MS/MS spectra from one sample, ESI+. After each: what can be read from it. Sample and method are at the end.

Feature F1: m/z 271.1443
81.0705 46 C6H9+ / 91.0548 166 C7H7+ /
95.0860 44 C7H11+ / 105.0702 60 C8H9+ /
109.1016 33 C8H13+ / 121.0767 83 C7H9N2+ /
130.0652 54 C9H8N+ / 134.0840 60 C8H10N2+• /
135.0924 43 C8H11N2+ / 136.0993 34 C8H12N2+• /
162.0788 49 C9H10N2O+• / 172.0063 115 /
180.0895 130 C9H12N2O2+• / 225.0703 139 /
225.1060 50 / 225.1389 93 C15H17N2+ (loss of CH2O2) /
253.1335 304 C16H17N2O+ (loss of H2O) / 271.1453 999 C16H19N2O2+ precursor
What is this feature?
Ion C16H19N2O2+, likely [M+H]+ of C16H18N2O2; structure open. RT 615 s.

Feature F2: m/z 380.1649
79.0549 115 C6H7+ / 91.0549 29 C7H7+ /
93.0704 36 C7H9+ / 95.0496 57 C6H7O+ /
103.0547 308 C8H7+ / 105.0703 103 C8H9+ /
107.0496 170 C7H7O+ / 121.0653 40 C8H9O+ /
125.0600 30 C7H9O2+ / 131.0493 142 C9H7O+ /
206.0835 96 / 232.1121 491 C17H14N+ /
263.0815 590 / 281.0921 189 /
282.0248 57 / 298.0789 35 /
309.0871 292 / 380.1646 999 C26H22NO2+ precursor
What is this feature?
Composition C26H22NO2+; not identified further. A better scan would help confirm this. RT 618 s.
Chance of each structure for C26H22NO2 [M]+: 0.06 O=C(O)C(Cc1ccccc1)[n+]1cc(-c2ccccc2)cc(-c2ccccc2)c1 (in silico) | 0.04 O=C(O)C(Cc1ccccc1)[n+]1c(-c2ccccc2)cccc1-c1ccccc1 (in silico) | 0.90 other

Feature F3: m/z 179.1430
79.0548 244 C6H7+ / 81.0705 295 C6H9+ (loss of C6H10O) /
91.0546 112 C7H7+ (loss of C5H12O) / 93.0704 322 C7H9+ (loss of C5H10O) /
95.0861 171 C7H11+ (loss of C5H8O) / 107.0859 365 C8H11+ (loss of C4H8O) /
111.0446 309 / 116.9722 999 /
121.0650 163 C8H9O+ (loss of C4H10) / 121.1014 443 C9H13+ (loss of C3H6O) /
123.0806 169 C8H11O+ (loss of C4H8) / 125.0599 166 /
135.0807 147 C9H11O+ (loss of C3H8) / 135.1170 236 C10H15+ (loss of C2H4O) /
139.9879 246 / 145.1013 125 C11H13+ (loss of CH6O) /
163.1123 164 C11H15O+ (loss of CH4) / 163.1488 112
Annotation?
Composition C12H19O+; not identified further. RT 623 s.

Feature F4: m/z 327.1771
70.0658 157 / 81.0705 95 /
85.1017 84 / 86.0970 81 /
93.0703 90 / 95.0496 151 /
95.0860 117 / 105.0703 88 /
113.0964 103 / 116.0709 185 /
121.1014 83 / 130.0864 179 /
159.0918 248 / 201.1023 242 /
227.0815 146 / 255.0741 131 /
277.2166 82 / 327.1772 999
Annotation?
Small ions: 130.0864 C6H12NO2+, 121.1014 C9H13+, 116.0709 C5H10NO2+, 113.0964 C7H13O+, 105.0703 C8H9+, 95.0860 C7H11+, 95.0496 C6H7O+, 93.0703 C7H9+, 86.0970 C5H12N+, 85.1017 C6H13+, 81.0705 C6H9+. RT 617 s.

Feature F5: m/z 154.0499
71.9409 61 / 80.0501 120 C5H6N+ (loss of C2H2O3) /
81.0341 159 C5H5O+ (loss of C2H3NO2) / 84.0449 35 C4H6NO+ (loss of C3H2O2) /
86.0970 36 / 95.0497 37 C6H7O+ (loss of CHNO2) /
95.0860 113 / 98.0605 116 C5H8NO+ (loss of C2O2) /
108.0447 223 C6H6NO+ (loss of CH2O2) / 109.0287 170 C6H5O2+ (loss of CH3NO) /
109.1015 223 / 126.0106 43 /
126.0551 133 C6H8NO2+ (loss of CO) / 136.0393 65 C7H6NO2+ (loss of H2O) /
137.0233 667 C7H5O3+ (loss of NH3) / 137.0961 85 /
152.0342 72 / 154.0499 999 C7H8NO3+ precursor
Best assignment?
Ion C7H8NO3+, likely [M+H]+ of C7H7NO3; structure open. RT 614 s.

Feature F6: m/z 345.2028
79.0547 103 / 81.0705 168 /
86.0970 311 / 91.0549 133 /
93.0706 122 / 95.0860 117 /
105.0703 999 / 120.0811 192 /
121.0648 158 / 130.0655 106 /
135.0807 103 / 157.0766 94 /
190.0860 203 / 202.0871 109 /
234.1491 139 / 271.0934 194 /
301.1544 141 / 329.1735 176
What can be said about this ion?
Candidate ion formulas, none certain: C17H33N2OS2+ (score 0.23, explains 62%). Small ions: 135.0807 C9H11O+, 130.0655 C9H8N+, 121.0648 C8H9O+, 120.0811 C8H10N+, 105.0703 C8H9+, 95.0860 C7H11+, 86.0970 C5H12N+, 81.0705 C6H9+, 79.0547 C6H7+. RT 618 s.

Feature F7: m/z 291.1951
79.0548 131 C6H7+ / 81.0705 218 C6H9+ /
91.0547 150 C7H7+ / 93.0704 179 C7H9+ /
95.0496 172 C6H7O+ / 95.0860 212 C7H11+ /
105.0703 160 C8H9+ / 107.0858 152 C8H11+ /
109.1015 120 C8H13+ / 119.0856 124 C9H11+ /
121.1013 115 C9H13+ / 133.1012 122 C10H13+ /
137.0960 99 C9H13O+ / 145.1011 98 C11H13+ /
151.1119 138 C10H15O+ / 233.0808 999 /
275.0916 103 / 275.2004 343
Best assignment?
Composition C18H27O3+; not identified further. A better scan would help confirm this. RT 624 s.
Chance of each structure for C18H26O3 [M+H]+: 0.07 12-[(1Z,3Z)-hexa-1,3-dienoxy]dodeca-6,9,11-trienoic acid, CCC=CC=COC=CC=CCC=CCCCCC(=O)O | 0.93 other

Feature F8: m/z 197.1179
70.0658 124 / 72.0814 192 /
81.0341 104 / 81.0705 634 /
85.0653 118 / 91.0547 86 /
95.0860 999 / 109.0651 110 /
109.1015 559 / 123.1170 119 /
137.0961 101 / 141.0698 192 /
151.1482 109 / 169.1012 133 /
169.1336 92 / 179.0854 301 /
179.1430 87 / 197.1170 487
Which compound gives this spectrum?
Losses from the precursor: C2H4O2 to 137.0961, C2H2O3 to 123.1170. Small ions: 169.1012 C13H13+, 141.0698 C11H9+, 137.0961 C9H13O+, 123.1170 C9H15+, 109.1015 C8H13+, 109.0651 C7H9O+, 95.0860 C7H11+, 91.0547 C7H7+, 85.0653 C5H9O+, 81.0705 C6H9+, 81.0341 C5H5O+. RT 622 s.

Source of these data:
Instrument: Q Exactive
Run details: run type: medium control; extract: ethyl acetate; medium: modified YMS agar
Project: Streptomyces scabiei 87.22 MYMm/YMSm/OBA positive and negative ionization mode
